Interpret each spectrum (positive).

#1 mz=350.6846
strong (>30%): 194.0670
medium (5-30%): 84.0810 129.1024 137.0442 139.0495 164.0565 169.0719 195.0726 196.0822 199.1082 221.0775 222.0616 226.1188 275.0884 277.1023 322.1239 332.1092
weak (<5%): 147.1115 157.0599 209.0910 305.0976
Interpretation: Fragments with one fitting formula: 139.0495 C6H7N2O2+, 129.1024 C6H13N2O+, 84.0810 C5H10N+. Retention 0.7 min.

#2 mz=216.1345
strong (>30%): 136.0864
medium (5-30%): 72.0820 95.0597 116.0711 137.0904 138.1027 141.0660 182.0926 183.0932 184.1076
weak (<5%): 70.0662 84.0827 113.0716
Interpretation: C9H18N3O3+; most likely C9H17N3O3 as [M+H]+. No structure assigned. Estimated probability 0.81. Retention 0.5 min.
Peak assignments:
m/z 184.1076 C8H14N3O2+
m/z 182.0926 C8H12N3O2+
m/z 141.0660 C6H9N2O2+
m/z 138.1027 C7H12N3+
m/z 136.0864 C7H10N3+
m/z 116.0711 C5H10NO2+
m/z 113.0716 C5H9N2O+
m/z 95.0597 C5H7N2+

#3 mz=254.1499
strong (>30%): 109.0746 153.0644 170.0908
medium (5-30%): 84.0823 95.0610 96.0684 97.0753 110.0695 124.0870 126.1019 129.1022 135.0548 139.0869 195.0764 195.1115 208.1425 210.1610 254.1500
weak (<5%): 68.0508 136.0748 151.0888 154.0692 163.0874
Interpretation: Ion formula probably C12H20N3O3+. This ion alone may not settle the call. Retention 0.5 min.

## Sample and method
Source given for the study: food metagenome
Acquired on: maXis
Sample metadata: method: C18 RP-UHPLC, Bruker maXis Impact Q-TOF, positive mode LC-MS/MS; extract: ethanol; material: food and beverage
Title: Global Foodomics dataset 3500
